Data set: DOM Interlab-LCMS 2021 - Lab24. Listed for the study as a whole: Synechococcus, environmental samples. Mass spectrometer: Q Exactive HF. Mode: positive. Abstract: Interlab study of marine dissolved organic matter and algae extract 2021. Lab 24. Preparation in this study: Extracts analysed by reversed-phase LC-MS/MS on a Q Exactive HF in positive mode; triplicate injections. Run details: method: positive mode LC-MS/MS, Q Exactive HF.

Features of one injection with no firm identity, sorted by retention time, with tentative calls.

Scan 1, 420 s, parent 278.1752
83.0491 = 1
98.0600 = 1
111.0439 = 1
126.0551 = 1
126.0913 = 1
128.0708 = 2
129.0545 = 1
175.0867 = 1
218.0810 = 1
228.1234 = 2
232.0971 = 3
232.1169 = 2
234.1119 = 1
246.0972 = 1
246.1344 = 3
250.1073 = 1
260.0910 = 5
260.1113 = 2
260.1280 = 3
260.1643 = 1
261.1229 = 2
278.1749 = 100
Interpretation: Mass differences fit H2O to 260.1643. Low-mass fragments fit 129.0545 C6H9O3+, 128.0708 C6H10NO2+, 126.0913 C7H12NO+, 98.0600 C5H8NO+, 83.0491 C5H7O+.

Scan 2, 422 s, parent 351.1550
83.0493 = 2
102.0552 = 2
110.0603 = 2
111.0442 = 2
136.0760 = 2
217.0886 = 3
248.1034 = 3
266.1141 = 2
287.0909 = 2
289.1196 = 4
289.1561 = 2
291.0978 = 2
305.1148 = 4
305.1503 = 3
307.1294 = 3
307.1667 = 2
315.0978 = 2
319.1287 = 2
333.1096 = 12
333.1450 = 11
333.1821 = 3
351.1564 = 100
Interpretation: Best ion formula, uncertain: C17H23N2O6+.
Ranked candidates for C17H22N2O6 [M+H]+: CCOC(=O)N1CCC(N2CC34C=CC(O3)C(C(=O)O)C4C2=O)CC1 (13%); other (87%)

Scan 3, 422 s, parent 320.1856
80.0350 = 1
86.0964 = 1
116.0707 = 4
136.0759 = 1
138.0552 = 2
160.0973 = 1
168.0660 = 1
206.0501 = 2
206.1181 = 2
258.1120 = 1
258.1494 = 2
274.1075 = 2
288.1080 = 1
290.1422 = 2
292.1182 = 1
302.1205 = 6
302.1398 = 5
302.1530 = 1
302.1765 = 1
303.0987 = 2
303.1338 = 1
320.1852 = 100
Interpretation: Best ion formula, uncertain: C18H26NO4+. The call may need more than this one scan.

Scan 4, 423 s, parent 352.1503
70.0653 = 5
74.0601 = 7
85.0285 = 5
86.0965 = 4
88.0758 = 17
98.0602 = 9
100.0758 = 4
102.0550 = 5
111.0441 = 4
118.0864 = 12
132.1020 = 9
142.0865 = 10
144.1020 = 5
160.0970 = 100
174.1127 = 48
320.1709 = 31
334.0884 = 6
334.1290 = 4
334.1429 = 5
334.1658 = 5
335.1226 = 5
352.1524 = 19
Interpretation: Best ion formula, uncertain: C16H22N3O6+.

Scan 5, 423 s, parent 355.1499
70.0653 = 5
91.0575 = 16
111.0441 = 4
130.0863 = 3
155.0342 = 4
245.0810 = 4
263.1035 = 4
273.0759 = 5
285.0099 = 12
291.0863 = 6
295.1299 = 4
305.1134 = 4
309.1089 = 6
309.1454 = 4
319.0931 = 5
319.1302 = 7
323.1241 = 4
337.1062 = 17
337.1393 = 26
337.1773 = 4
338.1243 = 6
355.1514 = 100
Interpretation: Best ion formula, uncertain: C16H23N2O7+.

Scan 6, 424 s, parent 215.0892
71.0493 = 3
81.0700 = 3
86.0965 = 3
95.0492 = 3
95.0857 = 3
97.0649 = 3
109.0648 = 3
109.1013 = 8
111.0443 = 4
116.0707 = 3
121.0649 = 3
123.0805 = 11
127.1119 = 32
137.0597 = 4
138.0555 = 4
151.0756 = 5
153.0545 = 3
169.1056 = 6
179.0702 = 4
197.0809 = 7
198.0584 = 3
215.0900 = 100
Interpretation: C8H16NaO5+; most likely C8H16O5 as [M+Na]+. No structure assigned. This ion alone may not settle the call.

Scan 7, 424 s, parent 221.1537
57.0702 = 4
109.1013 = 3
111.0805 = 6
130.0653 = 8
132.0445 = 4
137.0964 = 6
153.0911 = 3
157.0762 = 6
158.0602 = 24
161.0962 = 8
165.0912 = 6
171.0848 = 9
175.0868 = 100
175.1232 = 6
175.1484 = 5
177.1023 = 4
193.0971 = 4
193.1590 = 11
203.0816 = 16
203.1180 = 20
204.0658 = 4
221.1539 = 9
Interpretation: Best ion formula, uncertain: C14H21O2+.

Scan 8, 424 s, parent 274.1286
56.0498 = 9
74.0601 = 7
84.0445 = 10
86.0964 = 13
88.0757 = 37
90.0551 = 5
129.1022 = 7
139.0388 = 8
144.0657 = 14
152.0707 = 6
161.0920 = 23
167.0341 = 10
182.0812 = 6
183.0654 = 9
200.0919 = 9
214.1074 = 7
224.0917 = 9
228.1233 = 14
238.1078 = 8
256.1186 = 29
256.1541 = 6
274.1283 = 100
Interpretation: C12H20NO6+; most likely C12H19NO6 as [M+H]+. No structure assigned.

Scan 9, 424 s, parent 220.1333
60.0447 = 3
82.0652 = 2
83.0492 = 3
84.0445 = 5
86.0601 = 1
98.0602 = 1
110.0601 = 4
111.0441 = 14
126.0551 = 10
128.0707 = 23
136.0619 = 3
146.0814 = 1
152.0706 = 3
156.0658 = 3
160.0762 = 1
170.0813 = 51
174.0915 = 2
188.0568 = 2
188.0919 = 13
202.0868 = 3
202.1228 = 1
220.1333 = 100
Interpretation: C13H18NO2+; most likely C13H17NO2 as [M+H]+. No structure assigned.

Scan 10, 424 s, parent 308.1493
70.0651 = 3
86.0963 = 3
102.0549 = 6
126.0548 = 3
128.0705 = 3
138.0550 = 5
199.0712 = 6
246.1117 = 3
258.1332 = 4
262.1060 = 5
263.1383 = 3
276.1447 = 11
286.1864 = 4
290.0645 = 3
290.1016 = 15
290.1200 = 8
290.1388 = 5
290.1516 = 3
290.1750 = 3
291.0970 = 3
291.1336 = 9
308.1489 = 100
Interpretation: Best ion formula, uncertain: C16H22NO5+. This ion alone may not settle the call.

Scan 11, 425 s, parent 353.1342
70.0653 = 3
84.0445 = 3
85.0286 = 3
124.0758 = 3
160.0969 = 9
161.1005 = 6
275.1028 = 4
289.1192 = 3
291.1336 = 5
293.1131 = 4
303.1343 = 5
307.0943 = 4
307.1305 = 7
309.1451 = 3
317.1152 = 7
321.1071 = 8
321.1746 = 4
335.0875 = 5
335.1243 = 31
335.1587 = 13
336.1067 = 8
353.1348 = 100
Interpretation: Best ion formula, uncertain: C16H21N2O7+. This ion alone may not settle the call.

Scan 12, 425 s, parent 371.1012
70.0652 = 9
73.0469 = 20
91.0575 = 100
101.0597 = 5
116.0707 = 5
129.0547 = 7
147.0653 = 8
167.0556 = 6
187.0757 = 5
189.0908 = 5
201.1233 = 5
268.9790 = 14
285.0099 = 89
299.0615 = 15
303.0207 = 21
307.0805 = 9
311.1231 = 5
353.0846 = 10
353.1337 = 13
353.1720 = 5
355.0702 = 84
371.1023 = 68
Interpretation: Tentatively COC(=O)CCN1CCN(c2cccc(SC(F)(F)F)c2)CC1 or a related isomer (C15H19F3N2O2S, [M+Na]+).

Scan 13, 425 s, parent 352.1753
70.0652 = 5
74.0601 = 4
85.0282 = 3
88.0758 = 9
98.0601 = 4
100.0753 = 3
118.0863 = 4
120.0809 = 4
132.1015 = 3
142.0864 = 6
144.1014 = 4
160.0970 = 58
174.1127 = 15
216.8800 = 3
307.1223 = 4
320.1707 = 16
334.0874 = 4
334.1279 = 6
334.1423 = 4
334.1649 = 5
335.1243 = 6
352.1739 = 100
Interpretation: Tentative formulas, best first: C18H26NO6+ 0.79. Top candidate: [M+H]+ of C18H25NO6. Low-mass fragments fit 174.1127 C8H16NO3+, 160.0970 C7H14NO3+, 142.0864 C7H12NO2+, 88.0758 C4H10NO+, 70.0652 C4H8N+.

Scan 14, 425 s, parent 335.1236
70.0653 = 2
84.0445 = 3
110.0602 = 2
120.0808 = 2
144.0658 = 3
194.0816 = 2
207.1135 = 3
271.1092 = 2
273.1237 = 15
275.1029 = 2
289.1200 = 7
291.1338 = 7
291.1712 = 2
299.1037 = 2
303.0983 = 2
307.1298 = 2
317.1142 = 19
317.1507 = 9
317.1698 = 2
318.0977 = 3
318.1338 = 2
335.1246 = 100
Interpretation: C16H19N2O6+; most likely C16H18N2O6 as [M+H]+. No structure assigned. A better scan would help confirm this.

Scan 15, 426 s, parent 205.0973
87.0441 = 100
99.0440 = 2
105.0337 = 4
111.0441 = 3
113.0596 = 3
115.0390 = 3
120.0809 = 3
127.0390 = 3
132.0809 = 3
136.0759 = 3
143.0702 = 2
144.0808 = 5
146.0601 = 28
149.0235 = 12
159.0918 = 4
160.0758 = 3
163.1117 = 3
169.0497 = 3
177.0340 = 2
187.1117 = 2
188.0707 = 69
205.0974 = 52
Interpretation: Tentatively Tryptophan, NC(Cc1c[nH]c2ccccc12)C(=O)O (C11H12N2O2, [M+H]+). Class: Indoles and derivatives.
Ranked candidates for C11H12N2O2 [M+H]+: Tryptophan, NC(Cc1c[nH]c2ccccc12)C(=O)O (64%); 2-(1H-indol-3-ylmethylamino)acetic acid, O=C(O)CNCc1c[nH]c2ccccc12 (10%); other (26%)

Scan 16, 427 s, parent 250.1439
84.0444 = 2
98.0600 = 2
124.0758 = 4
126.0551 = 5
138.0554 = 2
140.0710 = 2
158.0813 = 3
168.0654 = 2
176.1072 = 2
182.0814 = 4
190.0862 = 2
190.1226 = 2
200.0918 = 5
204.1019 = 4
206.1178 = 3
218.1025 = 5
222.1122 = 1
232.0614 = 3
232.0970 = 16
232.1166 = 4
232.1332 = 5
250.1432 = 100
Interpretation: Composition C14H20NO3+; not identified further.

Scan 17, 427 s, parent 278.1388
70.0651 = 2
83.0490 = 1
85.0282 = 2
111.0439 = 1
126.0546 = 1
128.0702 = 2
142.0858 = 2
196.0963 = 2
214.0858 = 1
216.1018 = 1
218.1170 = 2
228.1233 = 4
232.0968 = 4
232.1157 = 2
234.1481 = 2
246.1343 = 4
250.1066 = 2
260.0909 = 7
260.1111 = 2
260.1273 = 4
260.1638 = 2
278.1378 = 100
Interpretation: Best ion formula, uncertain: C15H20NO4+.

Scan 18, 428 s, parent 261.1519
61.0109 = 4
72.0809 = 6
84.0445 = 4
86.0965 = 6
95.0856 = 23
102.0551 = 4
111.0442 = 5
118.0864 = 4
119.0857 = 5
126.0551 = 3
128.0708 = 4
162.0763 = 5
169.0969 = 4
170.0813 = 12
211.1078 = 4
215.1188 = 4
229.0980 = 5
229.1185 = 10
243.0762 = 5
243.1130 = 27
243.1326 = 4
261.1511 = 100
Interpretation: Low-mass fragments fit 118.0864 C5H12NO2+, 95.0856 C7H11+, 72.0809 C4H10N+.

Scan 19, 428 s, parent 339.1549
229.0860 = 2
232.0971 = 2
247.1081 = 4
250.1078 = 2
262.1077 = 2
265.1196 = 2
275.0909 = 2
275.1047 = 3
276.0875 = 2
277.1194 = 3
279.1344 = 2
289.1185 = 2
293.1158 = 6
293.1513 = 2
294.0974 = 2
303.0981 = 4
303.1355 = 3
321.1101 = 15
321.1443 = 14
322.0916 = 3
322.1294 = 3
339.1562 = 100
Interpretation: Composition C16H23N2O6+; not identified further. A better scan would help confirm this.
Ranked candidates for C16H22N2O6 [M+H]+: Pyriferine b, C=C1CCC(OC)C(=O)C1=C(O)C1(C)NC(=O)CCC(N)C(=O)O1 (11%); other (89%)

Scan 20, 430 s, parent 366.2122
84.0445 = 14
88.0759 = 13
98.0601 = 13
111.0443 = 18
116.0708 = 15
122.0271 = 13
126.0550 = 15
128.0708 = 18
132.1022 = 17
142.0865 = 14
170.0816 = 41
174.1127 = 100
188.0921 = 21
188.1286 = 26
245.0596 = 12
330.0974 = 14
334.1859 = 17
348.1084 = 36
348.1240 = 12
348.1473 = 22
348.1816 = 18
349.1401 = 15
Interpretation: C16H32NO8+; most likely C16H31NO8 as [M+H]+. No structure assigned.

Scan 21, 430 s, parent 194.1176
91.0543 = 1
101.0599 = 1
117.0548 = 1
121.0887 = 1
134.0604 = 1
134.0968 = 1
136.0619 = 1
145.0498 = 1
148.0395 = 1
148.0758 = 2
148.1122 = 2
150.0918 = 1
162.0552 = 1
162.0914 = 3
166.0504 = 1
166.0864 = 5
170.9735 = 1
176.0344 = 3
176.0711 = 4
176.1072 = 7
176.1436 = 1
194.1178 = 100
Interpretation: C11H16NO2+; most likely C11H15NO2 as [M+H]+. No structure assigned.

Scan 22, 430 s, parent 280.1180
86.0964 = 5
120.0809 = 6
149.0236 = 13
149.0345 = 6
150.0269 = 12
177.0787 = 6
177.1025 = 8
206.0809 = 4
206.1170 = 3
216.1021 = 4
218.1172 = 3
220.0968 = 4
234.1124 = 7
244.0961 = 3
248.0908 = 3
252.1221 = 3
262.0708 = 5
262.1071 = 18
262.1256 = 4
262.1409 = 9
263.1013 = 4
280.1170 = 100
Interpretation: C14H18NO5+; most likely C14H17NO5 as [M+H]+. No structure assigned.
